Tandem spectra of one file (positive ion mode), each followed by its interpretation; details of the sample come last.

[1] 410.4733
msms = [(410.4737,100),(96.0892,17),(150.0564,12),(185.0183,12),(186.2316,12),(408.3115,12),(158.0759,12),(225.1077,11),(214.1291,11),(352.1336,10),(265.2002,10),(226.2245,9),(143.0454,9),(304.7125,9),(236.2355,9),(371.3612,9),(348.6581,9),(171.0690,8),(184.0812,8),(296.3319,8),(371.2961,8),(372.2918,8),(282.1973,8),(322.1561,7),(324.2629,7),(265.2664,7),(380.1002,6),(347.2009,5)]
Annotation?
Tentative composition C28H60N+. A better scan would help confirm this. It comes off at 666 s.

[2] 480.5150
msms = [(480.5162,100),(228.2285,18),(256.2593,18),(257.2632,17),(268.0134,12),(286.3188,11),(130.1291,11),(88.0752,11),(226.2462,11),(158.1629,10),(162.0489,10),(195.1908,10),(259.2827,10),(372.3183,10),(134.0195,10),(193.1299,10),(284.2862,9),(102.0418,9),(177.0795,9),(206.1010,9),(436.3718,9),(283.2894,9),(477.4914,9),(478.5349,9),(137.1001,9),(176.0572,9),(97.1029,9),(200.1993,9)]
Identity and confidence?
Tentative composition C32H66NO+. A better scan would help confirm this. It comes off at 681 s.

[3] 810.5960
msms = [(184.0738,100),(146.9826,45,"C4H4O4P+"),(808.5839,25),(810.5960,25,"C46H85NO8P+ (precursor)"),(749.5053,24),(625.5165,20),(750.5297,13),(185.0778,10),(641.5136,10),(626.5120,10),(627.5279,9),(725.5995,8),(750.4901,8),(86.0921,8),(205.0832,8),(101.0661,7),(264.2384,7),(95.0879,7),(91.0607,7),(794.6257,7),(807.6283,7),(475.8313,7),(76.0399,7,"C2H6NO2+"),(781.5451,7),(189.1612,7),(605.5391,7),(742.5269,7),(767.5760,7)]
Annotation?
Probably PC 38:4, C46H84NO8P, as [M+H]+. (p = 0.74). It comes off at 692 s.

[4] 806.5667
msms = [(184.0721,100),(806.5671,38,"C46H81NO8P+ (precursor)"),(749.5172,31),(146.9827,21,"C4H4O4P+"),(625.5143,21),(626.5303,17),(623.4822,16),(804.5553,13),(147.0404,13),(747.5070,13),(86.0958,13,"C5H12N+"),(485.0860,11),(178.9199,11),(183.8566,11),(110.1027,11),(288.2625,11),(301.0579,11),(604.7119,11),(135.1193,10),(752.5054,10),(245.2278,10),(421.0729,10),(479.3806,10),(497.2938,10),(643.6132,10),(639.5950,10),(786.6104,10),(340.1864,9,"C14H31NO6P+")]
What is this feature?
Probably PC 38:6, C46H80NO8P, as [M+H]+. (p = 0.74). It comes off at 693 s.

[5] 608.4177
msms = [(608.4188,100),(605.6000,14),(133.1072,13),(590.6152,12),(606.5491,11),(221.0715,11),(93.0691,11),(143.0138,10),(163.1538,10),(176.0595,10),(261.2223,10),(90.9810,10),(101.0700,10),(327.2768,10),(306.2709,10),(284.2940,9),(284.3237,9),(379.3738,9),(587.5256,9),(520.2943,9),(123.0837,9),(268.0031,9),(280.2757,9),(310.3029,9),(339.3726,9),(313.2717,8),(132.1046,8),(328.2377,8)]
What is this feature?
Tentative composition C36H60NNaO3P+. Another ion of the same compound would help confirm this. It comes off at 706 s.

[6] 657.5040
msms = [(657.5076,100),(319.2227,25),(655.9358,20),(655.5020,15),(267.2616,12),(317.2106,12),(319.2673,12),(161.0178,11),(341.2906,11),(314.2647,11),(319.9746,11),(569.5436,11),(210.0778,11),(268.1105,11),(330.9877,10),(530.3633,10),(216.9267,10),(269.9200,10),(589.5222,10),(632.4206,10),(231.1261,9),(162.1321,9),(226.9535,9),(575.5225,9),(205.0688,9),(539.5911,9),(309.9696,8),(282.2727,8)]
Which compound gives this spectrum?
Tentative composition C39H70NaO6+. Another ion of the same compound would help confirm this. It comes off at 706 s.

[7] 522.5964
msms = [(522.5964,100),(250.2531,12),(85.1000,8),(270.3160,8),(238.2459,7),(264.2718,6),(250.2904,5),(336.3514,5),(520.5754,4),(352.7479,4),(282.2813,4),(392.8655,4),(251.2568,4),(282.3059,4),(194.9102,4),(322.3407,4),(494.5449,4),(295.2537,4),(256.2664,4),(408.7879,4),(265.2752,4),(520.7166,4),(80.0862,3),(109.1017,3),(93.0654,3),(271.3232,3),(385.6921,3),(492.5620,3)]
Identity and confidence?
Tentative composition C36H76N+. It comes off at 712 s.

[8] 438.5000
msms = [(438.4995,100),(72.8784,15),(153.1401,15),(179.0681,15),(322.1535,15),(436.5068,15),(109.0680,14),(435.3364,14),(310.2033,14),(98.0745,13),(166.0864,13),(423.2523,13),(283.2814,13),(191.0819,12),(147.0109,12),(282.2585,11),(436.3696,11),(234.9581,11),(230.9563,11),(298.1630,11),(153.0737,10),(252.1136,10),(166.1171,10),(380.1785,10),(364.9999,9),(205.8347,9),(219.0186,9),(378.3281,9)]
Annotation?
Tentative composition C30H64N+. A better scan would help confirm this. Some main peaks are unassigned, so the spectrum may be mixed. It comes off at 729 s.

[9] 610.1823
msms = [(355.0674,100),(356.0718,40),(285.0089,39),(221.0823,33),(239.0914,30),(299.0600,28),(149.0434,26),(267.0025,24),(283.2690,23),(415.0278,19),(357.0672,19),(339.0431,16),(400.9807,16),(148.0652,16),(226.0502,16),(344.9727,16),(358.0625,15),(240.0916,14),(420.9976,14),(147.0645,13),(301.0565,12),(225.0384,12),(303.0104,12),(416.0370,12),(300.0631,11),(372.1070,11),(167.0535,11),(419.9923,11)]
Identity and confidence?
Reads as siloxane background ion. A better scan would help confirm this. (p = 0.93). It comes off at 751 s.

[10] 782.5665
msms = [(184.0743,100),(146.9827,77,"C4H4O4P+"),(780.5557,37),(782.5673,31,"C44H81NO8P+ (precursor)"),(597.4847,24),(598.4805,24),(578.5209,18,"C33H73NO4P+"),(599.4911,18),(227.1301,16),(483.3535,16),(723.4935,16,"C41H72O8P+ loss of C3H9N"),(722.4868,15),(124.0872,15),(483.3814,15),(81.0713,14),(577.5520,14,"C38H73O3+"),(764.5396,13),(86.0959,13,"C5H12N+"),(308.8652,13),(546.4849,13,"C35H64NO3+"),(643.5179,12,"C41H72O3P+ loss of C3H9NO5"),(138.1307,12),(543.8115,12),(660.3686,12),(472.4295,11),(721.4783,11),(643.6036,11,"C43H79O3+ loss of CH2NO5P"),(105.0680,11)]
Which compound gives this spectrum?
Probably PC 36:4, C44H80NO8P, as [M+H]+. (p = 0.74). It comes off at 763 s.

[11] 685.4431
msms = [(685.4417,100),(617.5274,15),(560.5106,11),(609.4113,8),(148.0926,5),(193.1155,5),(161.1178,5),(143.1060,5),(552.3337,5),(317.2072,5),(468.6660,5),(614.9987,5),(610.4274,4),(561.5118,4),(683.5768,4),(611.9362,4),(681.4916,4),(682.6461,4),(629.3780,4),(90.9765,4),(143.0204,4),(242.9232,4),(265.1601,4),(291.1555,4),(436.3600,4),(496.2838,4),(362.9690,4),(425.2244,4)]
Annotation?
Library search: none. Formula: undetermined. Losses from the precursor: C4H8 to 629.3780. It comes off at 771 s.

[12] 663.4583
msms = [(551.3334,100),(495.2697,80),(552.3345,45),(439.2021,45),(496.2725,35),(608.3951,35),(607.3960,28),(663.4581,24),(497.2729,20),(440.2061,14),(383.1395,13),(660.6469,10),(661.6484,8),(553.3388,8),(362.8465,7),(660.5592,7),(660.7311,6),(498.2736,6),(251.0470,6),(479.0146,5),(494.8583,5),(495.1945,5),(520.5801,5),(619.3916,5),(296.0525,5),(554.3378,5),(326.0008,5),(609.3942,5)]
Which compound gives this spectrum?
[M+H]+ of C42H63O4P, probably Tris(2,4-di-tert-butylphenyl)phosphate, CC(C)(C)c1ccc(OP(=O)(Oc2ccc(C(C)(C)C)cc2C(C)(C)C)Oc2ccc(C(C)(C)C)cc2C(C)(C)C)c(C(C)(C)C)c1. It comes off at 776 s.

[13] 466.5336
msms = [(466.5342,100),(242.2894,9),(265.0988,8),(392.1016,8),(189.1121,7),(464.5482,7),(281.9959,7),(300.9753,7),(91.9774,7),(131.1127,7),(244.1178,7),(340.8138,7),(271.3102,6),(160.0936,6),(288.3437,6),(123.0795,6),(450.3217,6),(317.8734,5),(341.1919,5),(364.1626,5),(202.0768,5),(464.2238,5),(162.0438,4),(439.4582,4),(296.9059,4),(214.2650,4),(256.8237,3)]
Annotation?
Tentative composition C32H68N+. A better scan would help confirm this. It comes off at 788 s.

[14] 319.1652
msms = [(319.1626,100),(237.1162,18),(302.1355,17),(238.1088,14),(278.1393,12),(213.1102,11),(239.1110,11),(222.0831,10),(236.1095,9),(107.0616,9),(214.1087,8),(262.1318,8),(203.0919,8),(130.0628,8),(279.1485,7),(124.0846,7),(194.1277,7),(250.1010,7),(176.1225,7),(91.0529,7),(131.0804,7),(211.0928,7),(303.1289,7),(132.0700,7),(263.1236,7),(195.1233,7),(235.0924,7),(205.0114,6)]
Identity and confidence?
Tentative composition C17H23N2O4+. The call may need more than this one scan. It comes off at 793 s.

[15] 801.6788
msms = [(184.0723,100),(661.6019,13),(185.0762,11),(659.5938,10),(521.2615,10),(662.6085,9),(184.1088,9,"C6H19NO3P+"),(125.0231,8,"C6H5O3+"),(739.4688,8),(301.0056,8),(537.5099,8),(589.5361,8),(265.2588,7),(459.1887,7),(232.1243,7),(652.5692,7),(700.9021,7),(799.5200,7),(210.9833,7),(253.9734,7),(284.0017,7),(418.2907,7),(606.5526,7,"C35H77NO4P+ loss of C11H17NO2"),(440.2451,7),(650.6409,7,"C42H84NO3+ loss of C4H10NO3P"),(278.1761,6,"C16H24NO3+"),(98.9844,6,"H4O4P+"),(273.9452,6)]
Best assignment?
Tentative composition C46H94N2O6P+. (p = 0.57). It comes off at 800 s.

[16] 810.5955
msms = [(184.0724,100),(185.0781,16),(265.2893,10,"C19H37+"),(261.0262,9),(535.6913,9),(698.1633,9),(261.9295,8),(273.9355,8),(404.7661,8),(122.0515,8),(162.9151,8),(542.8187,8),(186.0760,7),(214.0610,7,"C9H13NO3P+"),(352.8967,7),(538.8661,7),(188.0253,7),(508.8228,7),(626.7333,7),(669.5839,7,"C44H77O4+ loss of C2H8NO4P"),(573.4734,7),(487.9353,7),(558.7266,7),(640.5900,7),(508.2938,6),(810.5919,6,"C46H85NO8P+ (precursor)"),(387.2899,6,"C25H39O3+"),(596.1625,6)]
Identity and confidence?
Tentative composition C46H85NO8P+. (p = 0.83). It comes off at 806 s.

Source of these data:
Organism listed for the study: Homo sapiens
Mass spectrometer: maXis
Preparation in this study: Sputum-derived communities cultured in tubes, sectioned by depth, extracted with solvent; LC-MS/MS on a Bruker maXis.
Material: sputum culture section
Dataset: 3D WinCF Tubes
Repository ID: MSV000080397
